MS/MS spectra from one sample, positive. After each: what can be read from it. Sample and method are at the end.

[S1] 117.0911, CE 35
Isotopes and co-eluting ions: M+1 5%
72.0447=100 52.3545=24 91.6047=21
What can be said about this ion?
The ion is C6H13O2+. A better scan would help confirm this. Much of the strong signal is not assigned to this ion. tR 731 s.

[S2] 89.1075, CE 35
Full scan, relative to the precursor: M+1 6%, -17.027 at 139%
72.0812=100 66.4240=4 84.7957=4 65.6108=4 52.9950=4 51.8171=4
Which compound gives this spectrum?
Likely formula C4H12N2 ([M+H]+, ion C4H13N2+). Likely class: Organonitrogen compounds. A better scan would help confirm this. tR 731 s.
Candidates for C4H12N2 [M+H]+, with the chance of each: Putrescine, NCCCCN: 30%; 1,1-Dimethylethylenediamine, CN(C)CCN: 5%; something else: 65%
Peak formulas, by exact mass: 72.0812 C4H10N+ (NH3 lost)

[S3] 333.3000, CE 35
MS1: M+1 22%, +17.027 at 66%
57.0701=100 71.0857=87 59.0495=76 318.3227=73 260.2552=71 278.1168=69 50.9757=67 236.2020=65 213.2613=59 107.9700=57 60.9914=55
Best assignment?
Tentative composition C19H41O4+. Much of the strong signal is not assigned to this ion. tR 731 s.

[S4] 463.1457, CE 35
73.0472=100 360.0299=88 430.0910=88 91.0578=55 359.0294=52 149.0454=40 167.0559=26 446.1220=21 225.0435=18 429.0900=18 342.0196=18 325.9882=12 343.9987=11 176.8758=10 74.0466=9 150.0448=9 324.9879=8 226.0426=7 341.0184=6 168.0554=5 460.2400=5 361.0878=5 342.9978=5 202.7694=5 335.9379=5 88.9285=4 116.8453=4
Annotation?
Likely siloxane background ion. tR 732 s.

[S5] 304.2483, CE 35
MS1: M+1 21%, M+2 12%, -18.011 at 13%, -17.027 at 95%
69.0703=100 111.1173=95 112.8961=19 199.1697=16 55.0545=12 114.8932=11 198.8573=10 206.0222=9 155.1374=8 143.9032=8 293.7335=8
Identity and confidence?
Likely 2,2,4-Trimethyl-1,3-pentadienol diisobutyrate, CC(C)C(=O)OCC(C)(C)C(OC(=O)C(C)C)C(C)C (C16H30O4, [M+NH4]+). Likely class: Carboxylic acids and derivatives. tR 733 s.
Candidates for C16H30O4 [M+NH4]+, with the chance of each: 2,2,4-Trimethyl-1,3-pentadienol diisobutyrate, CC(C)C(=O)OCC(C)(C)C(OC(=O)C(C)C)C(C)C: 90%; something else: 10%
Peak formulas, by exact mass: 55.0545 C4H7+; 69.0703 C5H9+; 111.1173 C8H15+; 199.1697 C12H23O2+

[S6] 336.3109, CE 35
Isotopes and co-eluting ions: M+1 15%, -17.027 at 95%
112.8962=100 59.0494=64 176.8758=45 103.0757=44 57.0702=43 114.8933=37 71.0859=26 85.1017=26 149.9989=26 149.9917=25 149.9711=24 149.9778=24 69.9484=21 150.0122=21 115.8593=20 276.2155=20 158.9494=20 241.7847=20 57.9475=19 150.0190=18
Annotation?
Likely formula C18H38O4 ([M+NH4]+, ion C18H42NO4+). Much of the strong signal is not assigned to this ion. tR 733 s.

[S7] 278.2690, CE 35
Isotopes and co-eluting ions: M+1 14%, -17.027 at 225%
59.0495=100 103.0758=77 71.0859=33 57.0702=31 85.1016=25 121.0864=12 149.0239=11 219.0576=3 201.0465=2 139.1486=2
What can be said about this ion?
Tentatively 1-[2-(2-methoxyethoxy)ethoxy]decane, CCCCCCCCCCOCCOCCOC or a related isomer (C15H32O3, [M+NH4]+). Likely class: Organooxygen compounds. tR 734 s.
Candidates for C15H32O3 [M+NH4]+, with the chance of each: 1-[2-(2-methoxyethoxy)ethoxy]decane, CCCCCCCCCCOCCOCCOC: 52%; 2-(1-decoxypropan-2-yloxy)ethanol, CCCCCCCCCCOCC(C)OCCO: 4%; something else: 44%
Peak formulas, by exact mass: 57.0702 C4H9+; 59.0495 C3H7O+; 71.0859 C5H11+; 85.1016 C6H13+; 103.0758 C5H11O2+; 121.0864 C5H13O3+

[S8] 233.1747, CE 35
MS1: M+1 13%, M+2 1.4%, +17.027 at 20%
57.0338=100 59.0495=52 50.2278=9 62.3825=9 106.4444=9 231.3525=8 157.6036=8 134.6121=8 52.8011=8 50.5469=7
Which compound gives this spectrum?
The ion is C12H25O4+. tR 734 s.
Peak formulas, by exact mass: 57.0338 C3H5O+; 59.0495 C3H7O+

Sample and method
Organism: Vibrio cholerae
MS platform: Thermo Fusion Orbitrap
Sample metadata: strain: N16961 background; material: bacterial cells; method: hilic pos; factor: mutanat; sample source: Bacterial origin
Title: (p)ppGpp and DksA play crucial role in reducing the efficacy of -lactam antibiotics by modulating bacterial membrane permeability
